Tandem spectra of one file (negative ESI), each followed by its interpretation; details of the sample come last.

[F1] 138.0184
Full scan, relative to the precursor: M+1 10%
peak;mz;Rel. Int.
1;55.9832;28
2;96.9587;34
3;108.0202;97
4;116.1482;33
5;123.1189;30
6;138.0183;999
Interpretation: Reads as inorganic or metal-containing ion. This scan alone may not settle the call. Eluted at 2017 s. Energy setting: 21.5.

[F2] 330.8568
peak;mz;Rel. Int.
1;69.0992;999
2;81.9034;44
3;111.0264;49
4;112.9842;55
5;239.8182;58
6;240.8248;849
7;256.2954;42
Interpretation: Reads as inorganic or metal-containing ion. This scan alone may not settle the call. Eluted at 2017 s. Energy setting: 21.5.

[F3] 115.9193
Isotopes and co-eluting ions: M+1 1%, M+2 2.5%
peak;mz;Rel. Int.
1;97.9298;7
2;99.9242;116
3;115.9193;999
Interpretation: Reads as inorganic or metal-containing ion. This scan alone may not settle the call. Eluted at 2018 s. Energy setting: 21.5.

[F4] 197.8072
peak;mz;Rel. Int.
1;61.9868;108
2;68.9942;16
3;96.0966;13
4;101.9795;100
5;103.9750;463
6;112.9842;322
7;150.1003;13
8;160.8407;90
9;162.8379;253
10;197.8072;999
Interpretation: Reads as inorganic or metal-containing ion. The spectrum may be mixed. Eluted at 2018 s. Energy setting: 21.5.

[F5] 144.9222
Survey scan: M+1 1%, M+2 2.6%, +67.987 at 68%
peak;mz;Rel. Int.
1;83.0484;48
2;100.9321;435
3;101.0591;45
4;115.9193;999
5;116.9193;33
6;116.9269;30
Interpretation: Reads as inorganic or metal-containing ion. Eluted at 2019 s. Energy setting: 21.5.

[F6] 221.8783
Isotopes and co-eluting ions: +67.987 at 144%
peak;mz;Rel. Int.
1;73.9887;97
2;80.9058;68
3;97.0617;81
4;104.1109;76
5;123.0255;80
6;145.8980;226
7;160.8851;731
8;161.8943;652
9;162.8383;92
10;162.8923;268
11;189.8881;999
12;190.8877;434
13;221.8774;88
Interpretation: Reads as inorganic or metal-containing ion. Eluted at 2020 s. Energy setting: 21.5.

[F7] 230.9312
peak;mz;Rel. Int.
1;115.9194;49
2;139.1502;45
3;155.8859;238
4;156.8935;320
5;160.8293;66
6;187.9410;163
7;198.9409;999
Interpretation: Reads as inorganic or metal-containing ion. Eluted at 2020 s. Energy setting: 21.5.

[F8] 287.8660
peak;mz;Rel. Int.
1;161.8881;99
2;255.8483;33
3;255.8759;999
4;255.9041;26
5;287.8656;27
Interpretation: Reads as inorganic or metal-containing ion. This scan alone may not settle the call. Eluted at 2021 s. Energy setting: 21.5.

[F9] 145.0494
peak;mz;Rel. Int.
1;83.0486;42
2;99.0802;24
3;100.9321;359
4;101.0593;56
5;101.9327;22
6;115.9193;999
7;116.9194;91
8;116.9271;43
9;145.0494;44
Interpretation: Reads as inorganic or metal-containing ion. The spectrum may be mixed. Eluted at 2021 s. Energy setting: 21.5.

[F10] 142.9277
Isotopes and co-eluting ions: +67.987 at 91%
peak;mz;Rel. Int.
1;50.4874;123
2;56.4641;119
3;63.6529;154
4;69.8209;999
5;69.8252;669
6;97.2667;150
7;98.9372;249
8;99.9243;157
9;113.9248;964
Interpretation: Reads as inorganic or metal-containing ion. Eluted at 2021 s. Energy setting: 21.5.

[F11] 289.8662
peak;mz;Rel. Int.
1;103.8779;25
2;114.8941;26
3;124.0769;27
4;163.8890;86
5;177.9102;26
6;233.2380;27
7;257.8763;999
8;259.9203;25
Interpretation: Reads as inorganic or metal-containing ion. This scan alone may not settle the call. Eluted at 2021 s. Energy setting: 21.5.

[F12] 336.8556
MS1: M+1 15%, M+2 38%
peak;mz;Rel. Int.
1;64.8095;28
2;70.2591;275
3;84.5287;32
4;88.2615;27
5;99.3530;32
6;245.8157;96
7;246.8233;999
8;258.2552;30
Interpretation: Reads as inorganic or metal-containing ion. This scan alone may not settle the call. Eluted at 2021 s. Energy setting: 21.5.

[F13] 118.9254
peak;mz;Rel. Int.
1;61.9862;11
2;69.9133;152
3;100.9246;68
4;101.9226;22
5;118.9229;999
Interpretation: Reads as inorganic or metal-containing ion. The spectrum may be mixed. Eluted at 2021 s. Energy setting: 21.5.

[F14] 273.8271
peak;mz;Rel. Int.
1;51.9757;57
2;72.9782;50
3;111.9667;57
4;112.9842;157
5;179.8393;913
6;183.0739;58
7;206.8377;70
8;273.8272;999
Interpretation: Reads as inorganic or metal-containing ion. Eluted at 2021 s. Energy setting: 21.5.

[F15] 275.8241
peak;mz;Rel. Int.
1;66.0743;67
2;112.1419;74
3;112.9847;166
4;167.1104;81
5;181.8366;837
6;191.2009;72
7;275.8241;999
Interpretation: Reads as inorganic or metal-containing ion. This scan alone may not settle the call. Eluted at 2022 s. Energy setting: 21.5.

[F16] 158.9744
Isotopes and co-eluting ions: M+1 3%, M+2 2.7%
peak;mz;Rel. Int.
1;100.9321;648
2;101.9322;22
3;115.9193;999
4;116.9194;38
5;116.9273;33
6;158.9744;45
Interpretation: Reads as inorganic or metal-containing ion. Eluted at 2022 s. Energy setting: 21.5.

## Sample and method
Species: Solanum lycopersicum
Instrument: Thermo Q Exactive Plus Orbitrap
Sample: method: C30 reversed phase, negative mode; extract: isopropanol/chloroform/methanol lipid extraction; strain: Moneymaker; treatment: hypoxia (48 h waterlogging); material: roots; chromatography: Reversed phase; Thermo Accucore C30 (150 x 2.1mm,2.6um)
Study: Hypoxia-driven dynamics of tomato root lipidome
